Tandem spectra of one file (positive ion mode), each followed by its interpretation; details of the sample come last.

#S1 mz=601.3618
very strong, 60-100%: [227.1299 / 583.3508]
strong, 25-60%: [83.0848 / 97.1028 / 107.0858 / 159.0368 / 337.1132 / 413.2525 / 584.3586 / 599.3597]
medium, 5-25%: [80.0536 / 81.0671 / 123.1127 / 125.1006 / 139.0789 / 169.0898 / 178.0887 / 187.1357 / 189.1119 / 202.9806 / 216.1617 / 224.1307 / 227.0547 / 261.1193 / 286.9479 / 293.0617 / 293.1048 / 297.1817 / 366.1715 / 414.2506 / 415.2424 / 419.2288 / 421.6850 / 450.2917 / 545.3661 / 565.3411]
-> Precursor loses H2O to 583.3508, 2 H2O to 565.3411. By mass alone: 107.0858 C8H11+. No formula scored well. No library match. Elutes at 4.9 min.

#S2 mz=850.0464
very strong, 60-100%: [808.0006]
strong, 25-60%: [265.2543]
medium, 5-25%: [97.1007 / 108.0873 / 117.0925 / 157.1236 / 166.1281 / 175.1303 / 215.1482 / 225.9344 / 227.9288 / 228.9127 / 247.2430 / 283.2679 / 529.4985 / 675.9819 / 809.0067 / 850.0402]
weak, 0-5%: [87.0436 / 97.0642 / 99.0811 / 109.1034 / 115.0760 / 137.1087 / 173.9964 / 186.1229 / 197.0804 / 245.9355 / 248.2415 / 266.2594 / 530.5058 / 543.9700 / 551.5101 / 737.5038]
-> Precursor loses C3H6 to 808.0006. By mass alone: 157.1236 C9H17O2+. No formula scored well. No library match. Elutes at 9.8 min.

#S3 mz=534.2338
very strong, 60-100%: [149.0606 [C9H9O2+]]
medium, 5-25%: [105.0339 [C7H5O+] / 150.0643 / 193.0865 [C11H13O3+]]
weak, 0-5%: [113.0589 / 194.0887 / 307.1216 / 351.1421 / 532.3660]
-> C27H36NO10+; most likely C27H32O10 as [M+NH4]+. No structure assigned. This scan alone may not settle the call. Elutes at 5.1 min.
Candidates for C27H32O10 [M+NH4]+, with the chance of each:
- O=C(CCCC(=O)OCCOCCOC(=O)c1ccccc1)OCCOCCOC(=O)c1ccccc1 (in silico) (0.14)
- something else (0.86)

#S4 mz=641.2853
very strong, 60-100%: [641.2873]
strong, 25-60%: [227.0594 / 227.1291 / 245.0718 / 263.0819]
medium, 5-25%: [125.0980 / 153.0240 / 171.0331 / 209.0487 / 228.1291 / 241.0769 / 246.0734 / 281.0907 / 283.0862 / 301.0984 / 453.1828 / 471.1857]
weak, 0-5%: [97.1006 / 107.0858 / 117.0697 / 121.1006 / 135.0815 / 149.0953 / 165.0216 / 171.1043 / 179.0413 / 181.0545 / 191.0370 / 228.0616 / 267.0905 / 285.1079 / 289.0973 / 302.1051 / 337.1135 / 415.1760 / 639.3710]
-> By mass alone: 135.0815 C9H11O+, 117.0697 C9H9+, 107.0858 C8H11+. No formula scored well. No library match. Elutes at 4.5 min.

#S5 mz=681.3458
very strong, 60-100%: [681.3461 [C33H54NaO13+ precursor]]
strong, 25-60%: [365.1388]
medium, 5-25%: [125.0984 / 227.1260 [C10H20NaO4+] / 337.0985 [C9H21O13+] / 339.1786 [C16H28NaO6+] / 472.2629 / 493.2434 / 678.4025 / 679.3365 / 679.4606]
weak, 0-5%: [125.0034 / 169.0183 / 172.1089 / 174.1020 / 189.1121 [C9H17O4+] / 190.1039 / 211.0940 [C9H16NaO4+] / 221.0560 / 251.1065 / 277.3327 / 300.1037 / 307.1576 / 348.2343 / 358.2099 / 361.1573 / 366.1400 / 398.2448 [C23H35NaO4+•] / 437.1999 [C17H34NaO11+] / 469.1414 / 471.3214 [C22H47O10+] / 487.2938 [C25H43O9+] / 494.2554 [C26H38O9+•] / 557.2404 / 617.3266 / 645.2909]
-> Best ion formula, uncertain: C33H54NaO13+. Another ion of the same compound would help confirm this. Elutes at 4.3 min.

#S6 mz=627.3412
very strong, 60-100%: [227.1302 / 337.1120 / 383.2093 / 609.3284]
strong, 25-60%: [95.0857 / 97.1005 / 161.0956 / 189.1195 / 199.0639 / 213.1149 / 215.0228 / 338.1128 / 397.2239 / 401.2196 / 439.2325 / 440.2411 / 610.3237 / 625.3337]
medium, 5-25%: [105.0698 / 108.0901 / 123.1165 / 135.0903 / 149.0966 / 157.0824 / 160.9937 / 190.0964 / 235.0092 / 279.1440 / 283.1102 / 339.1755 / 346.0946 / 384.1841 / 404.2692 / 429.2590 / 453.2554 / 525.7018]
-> Precursor loses H2O to 609.3284. By mass alone: 105.0698 C8H9+, 95.0857 C7H11+. Formula candidates: C33H47N4O8+ 0.18. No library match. Elutes at 4.6 min.

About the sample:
Sample origin: Homo sapiens
Instrument: maXis
Preparation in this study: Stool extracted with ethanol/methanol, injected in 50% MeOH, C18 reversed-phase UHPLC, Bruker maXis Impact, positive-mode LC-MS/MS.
Extract: ethanol extraction
Recent antibiotic use: <1 month
Material: stool
Data set: CMI - UVA Fecal Metabolomics 10.11.2018
Tags: CMI, GNPS, Fecal, Metabolomics
Accession: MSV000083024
